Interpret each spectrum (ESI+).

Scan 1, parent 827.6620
56.0492 60 C3H6N+
57.0328 52 C3H5O+
57.0697 202 C4H9+
60.0439 232 C2H6NO+
60.0813 89 C3H10N+
69.0699 94 C5H9+
71.0732 135
83.0844 64
85.0638 51 C5H9O+
86.0963 816 C5H12N+
87.1000 44
104.1060 114 C5H14NO+
108.0409 42 C4H7NNaO+
121.1006 52 C9H13+
125.0002 93
146.9813 999 C2H5NaO4P+
184.0734 924
185.0757 121
325.1241 50
633.4526 46
644.5997 110
645.5944 100
ID: Composition C45H93N2NaO7P+; not identified further. This scan alone may not settle the call. tR 435 s.

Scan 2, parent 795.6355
57.0707 46 C4H9+
86.0966 40
184.0733 999
185.0769 39
611.5380 47
612.5670 46 C39H75NNaO2+
613.5573 107
614.5569 34
736.5603 110 C41H80NNaO6P+
737.5621 72
795.6332 571 C44H89N2NaO6P+ (precursor)
ID: Ion formula probably C44H89N2NaO6P+. tR 472 s.

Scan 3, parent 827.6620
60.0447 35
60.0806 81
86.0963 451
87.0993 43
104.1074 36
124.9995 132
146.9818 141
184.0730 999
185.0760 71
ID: Small ions: 86.0963 C5H12N+, 60.0806 C3H10N+. tR 489 s.

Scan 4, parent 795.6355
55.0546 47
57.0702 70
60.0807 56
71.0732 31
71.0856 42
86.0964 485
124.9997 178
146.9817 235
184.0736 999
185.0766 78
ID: Small ions: 86.0964 C5H12N+, 60.0807 C3H10N+, 57.0702 C4H9+. tR 523 s.

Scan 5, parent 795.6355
86.0963 67 C5H12N+
184.0728 999
612.5702 93
613.5604 67 C38H74N2NaO2+
736.5588 229 C41H80NNaO6P+
737.5657 98
795.6359 728 C44H89N2NaO6P+ (precursor)
ID: Ion formula probably C44H89N2NaO6P+. tR 561 s.

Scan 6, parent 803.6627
184.0731 999 C5H15NO4P+
185.0748 56
803.6641 246 C45H92N2O7P+ (precursor)
ID: Likely formula C45H91N2O7P ([M+H]+, ion C45H92N2O7P+). tR 591 s.

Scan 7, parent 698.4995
57.0704 162 C4H9+
85.1005 98 C6H13+
119.0852 999 C9H11+
120.0884 382
123.1147 102
153.1624 128
261.2059 70 C14H29O4+
266.2824 136
267.2686 443 C18H35O+
268.2726 93
340.3564 68 C22H46NO+
411.3033 116
413.3250 612 C24H45O5+
414.3320 315
529.3924 164
547.3967 285 C33H55O6+
548.4016 292 C40H52O+•
560.5032 70
606.5128 182
607.5113 86 C41H67O3+
652.5195 81
681.4686 149 C42H65O7+
ID: Ion formula probably C42H68NO7+. tR 624 s.

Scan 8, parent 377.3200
55.0540 821 C4H7+
67.0534 396 C5H7+
69.0703 244 C5H9+
81.0691 999 C6H9+
83.0846 236 C6H11+
91.0543 321 C7H7+
93.0692 232 C7H9+
95.0847 264 C7H11+
107.0861 164 C8H11+
109.1005 410 C8H13+
111.1151 110
121.1031 134
122.1035 123
129.0687 195
154.0761 118
155.0842 317
157.1014 544 C12H13+
169.0994 122
173.1287 137
183.1152 120
185.1295 169
238.1695 107
ID: Ion formula probably C28H41+. tR 636 s.

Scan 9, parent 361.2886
55.0542 278 C4H7+
67.0547 43 C5H7+
69.0698 999 C5H9+
70.0716 80
79.0540 82 C6H7+
81.0696 443 C6H9+
82.0730 47
91.0536 36
93.0699 39
96.0887 38
109.1011 92 C8H13+
142.0791 74
143.0837 55
144.0902 52
155.0838 66
157.1023 86
167.0842 38
171.1161 60 C13H15+
183.1160 62 C14H15+
184.1209 48
199.1485 80 C15H19+
237.1576 42
ID: Ion formula probably C27H37+. This scan alone may not settle the call. tR 637 s.

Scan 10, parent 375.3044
55.0548 202 C4H7+
71.0856 393 C5H11+
81.0700 427 C6H9+
83.0831 242
89.0563 162
95.0849 532 C7H11+
96.0899 210
97.1005 506 C7H13+
123.1164 471 C9H15+
155.0834 190
157.1011 999 C12H13+
180.1796 196
183.1157 212 C14H15+
185.1327 132 C14H17+
197.1330 371 C15H17+
209.1317 164 C16H17+
251.1785 490 C19H23+
253.1948 252 C19H25+
254.2000 167
279.2064 123
293.2254 163 C22H29+
294.2271 173
ID: Ion formula probably C28H39+. This scan alone may not settle the call. tR 647 s.

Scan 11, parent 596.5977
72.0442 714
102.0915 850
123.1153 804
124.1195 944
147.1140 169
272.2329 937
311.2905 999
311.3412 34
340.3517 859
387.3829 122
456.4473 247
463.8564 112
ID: Ion formula probably C38H78NO3+. tR 671 s.

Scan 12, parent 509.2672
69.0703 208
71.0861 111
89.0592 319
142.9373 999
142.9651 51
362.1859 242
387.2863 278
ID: Small ions: 89.0592 C4H9O2+, 71.0861 C5H11+, 69.0703 C5H9+. Commonly read as 89.0592 (polyethylene glycol unit), though other structures fit. tR 701 s.

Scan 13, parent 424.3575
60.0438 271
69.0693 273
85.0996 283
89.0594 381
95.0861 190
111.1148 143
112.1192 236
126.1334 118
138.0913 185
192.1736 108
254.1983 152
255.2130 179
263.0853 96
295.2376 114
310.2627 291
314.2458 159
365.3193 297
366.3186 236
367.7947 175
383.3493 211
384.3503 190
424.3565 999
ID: Small ions: 138.0913 C8H12NO+, 95.0861 C7H11+, 89.0594 C4H9O2+, 69.0693 C5H9+, 60.0438 C2H6NO+. Commonly read as 89.0594 (polyethylene glycol unit), though other structures fit. tR 704 s.

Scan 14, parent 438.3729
70.0733 118
83.0856 155 C6H11+
84.0892 209
107.0856 209 C8H11+
121.0989 67
125.1332 108 C9H17+
147.1183 108
150.0911 184 C9H12NO+
168.1431 124
173.1320 99 C13H17+
187.1483 193 C14H19+
247.1469 166
253.1920 80
255.2103 344 C19H27+
256.2166 92
273.2090 188 C18H27NO+•
312.2235 113
314.2474 189 C21H32NO+
315.2513 69
380.3377 69
396.3611 185 C28H46N+
438.3736 999 C30H48NO+ (precursor)
ID: Ion formula probably C30H48NO+. tR 805 s.

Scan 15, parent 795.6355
57.0706 46 C4H9+
71.0854 43 C5H11+
86.0964 551 C5H12N+
87.0990 32
146.9814 216 C2H5NaO4P+
184.0729 999
185.0760 38
612.5686 509
613.5719 292
614.5762 84
736.5611 218 C41H80NNaO6P+
737.5648 113
738.5621 39
ID: Ion formula probably C44H89N2NaO6P+. tR 859 s.

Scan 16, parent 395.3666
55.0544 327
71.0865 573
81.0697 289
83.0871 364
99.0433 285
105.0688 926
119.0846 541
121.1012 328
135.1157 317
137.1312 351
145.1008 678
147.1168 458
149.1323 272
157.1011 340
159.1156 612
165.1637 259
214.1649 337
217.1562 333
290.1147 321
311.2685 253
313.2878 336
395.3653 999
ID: Ion formula probably C29H47+. tR 886 s.

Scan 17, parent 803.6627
184.0732 999 C5H15NO4P+
185.0772 31
553.3500 30
563.5363 34
803.6600 215 C45H92N2O7P+ (precursor)
ID: Ion formula probably C45H92N2O7P+. tR 899 s.

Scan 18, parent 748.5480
57.0327 165 C3H5O+
57.0702 999 C4H9+
58.0362 102
71.0854 647 C5H11+
85.1008 671 C6H13+
86.1030 151
97.0644 107 C6H9O+
97.1004 79 C7H13+
98.1040 115
99.1169 69 C7H15+
123.1143 83
136.1196 77
151.1480 90 C11H19+
155.0087 139
184.0718 114 C9H12O4+•
225.2566 87 C16H33+
300.2940 80
331.2318 68
352.2783 70
379.2547 70
563.5289 151
565.5414 73
ID: Ion formula probably C40H79NO9P+. tR 904 s.

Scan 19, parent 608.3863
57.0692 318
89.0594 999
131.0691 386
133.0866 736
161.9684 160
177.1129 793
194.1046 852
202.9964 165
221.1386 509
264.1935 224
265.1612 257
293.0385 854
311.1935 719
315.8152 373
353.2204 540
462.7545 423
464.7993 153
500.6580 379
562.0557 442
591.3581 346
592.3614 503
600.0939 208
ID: Ion formula probably C26H58NO14+. tR 928 s.

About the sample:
Source: Tunicata
Mass spectrometer: 6545 Q-TOF LC/MS
Preparation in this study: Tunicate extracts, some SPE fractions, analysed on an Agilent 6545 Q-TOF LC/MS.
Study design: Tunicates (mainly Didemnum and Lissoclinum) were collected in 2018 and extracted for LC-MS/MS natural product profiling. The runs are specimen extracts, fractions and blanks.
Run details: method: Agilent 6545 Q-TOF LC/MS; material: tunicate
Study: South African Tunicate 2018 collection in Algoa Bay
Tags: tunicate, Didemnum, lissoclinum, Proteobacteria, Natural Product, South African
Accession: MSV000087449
